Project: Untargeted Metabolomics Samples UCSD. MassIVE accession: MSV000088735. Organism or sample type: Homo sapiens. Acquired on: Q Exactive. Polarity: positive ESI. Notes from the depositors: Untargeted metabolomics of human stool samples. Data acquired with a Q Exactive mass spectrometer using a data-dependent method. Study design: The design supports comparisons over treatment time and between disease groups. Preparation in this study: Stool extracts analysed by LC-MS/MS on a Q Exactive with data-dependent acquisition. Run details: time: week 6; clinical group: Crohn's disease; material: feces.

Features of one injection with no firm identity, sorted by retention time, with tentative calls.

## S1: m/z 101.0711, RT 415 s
major, above 15% of base peak at m/z 59.061 [C2H7N2+],60.045 [C2H6NO+].
minor, below 15% at m/z 101.071 [C4H9N2O+ precursor].
Call: Ion C4H9N2O+, likely [M+H]+ of C4H8N2O; structure open.
Candidates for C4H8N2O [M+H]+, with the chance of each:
  N-(1-aminoethylidene)acetamide, CC(=O)N=C(C)N 20%
  N-(methyliminomethyl)acetamide, CN=CNC(C)=O 5%
  something else 75%

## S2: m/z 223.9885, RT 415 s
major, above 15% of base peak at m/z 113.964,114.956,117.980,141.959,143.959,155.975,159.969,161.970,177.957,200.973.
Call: Reads as inorganic or metal-containing ion.

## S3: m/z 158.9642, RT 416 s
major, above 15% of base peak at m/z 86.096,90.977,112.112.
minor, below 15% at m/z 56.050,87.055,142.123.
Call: Not annotated.

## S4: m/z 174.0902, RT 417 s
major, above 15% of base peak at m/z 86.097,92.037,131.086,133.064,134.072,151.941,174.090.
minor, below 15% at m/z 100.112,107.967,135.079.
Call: Fragments with one fitting formula: 134.072 C7H8N3+, 131.086 C10H11+, 100.112 C6H14N+, 86.097 C5H12N+. Often a marker: 86.097 (leucine or isoleucine immonium); isomers are possible.

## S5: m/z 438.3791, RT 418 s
major, above 15% of base peak at m/z 89.060,90.977,133.086,239.149 [C10H23O6+].
minor, below 15% at m/z 85.101 [C6H13+],151.097 [C6H15O4+],177.112,184.889,240.152,335.974.
Call: Ion C23H52NO6+, likely [M+NH4]+ of C23H48O6; structure open.
Candidates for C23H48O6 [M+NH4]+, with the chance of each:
  2-[2-[2-[2-(2-tridecoxyethoxy)ethoxy]ethoxy]ethoxy]ethanol, CCCCCCCCCCCCCOCCOCCOCCOCCOCCO 13%
  CCCCCCCCCCCC(C)OCCOCCOCCOCCOCCO (in silico) 8%
  CCCCCCCC(CCCCC)OCCOCCOCCOCCOCCO 3%
  something else 76%

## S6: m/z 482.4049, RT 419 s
major, above 15% of base peak at m/z 89.060,90.977,133.086,177.113,283.176 [C12H27O7+].
minor, below 15% at m/z 57.070 [C4H9+],87.044 [C4H7O2+],158.964,226.952,284.179.
Call: Ion C25H56NO7+, likely [M+NH4]+ of C25H52O7; structure open.
Candidates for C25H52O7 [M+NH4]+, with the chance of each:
  CCCCCCCCCCCCCOCCOCCOCCOCCOCCOCCO 23%
  CCCCCCCCCCCC(C)OCCOCCOCCOCCOCCOCCO (in silico) 9%
  something else 68%

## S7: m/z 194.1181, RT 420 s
major, above 15% of base peak at m/z 89.060,135.044 [C8H7O2+],135.117 [C10H15+],194.118 [C11H16NO2+ precursor].
minor, below 15% at m/z 58.066 [C3H8N+],60.045 [C2H6NO+],93.070 [C7H9+],112.087,133.086,136.048.
Call: Tentative composition C11H16NO2+.
Candidates, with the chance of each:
  (3-carboxyphenyl)methyl-trimethylazanium, C[N+](C)(C)Cc1cccc(C(=O)O)c1 as [M]+ 30%
  (4-carboxyphenyl)methyl-trimethylazanium, C[N+](C)(C)Cc1ccc(C(=O)O)cc1 as [M]+ 17%
  1,3-Benzodioxolylbutanamine, CCC(N)Cc1ccc2c(c1)OCO2 as [M+H]+ 7%
  something else 46%

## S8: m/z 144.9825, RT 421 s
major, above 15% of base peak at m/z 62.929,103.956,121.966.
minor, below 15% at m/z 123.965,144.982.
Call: Reads as inorganic or metal-containing ion.
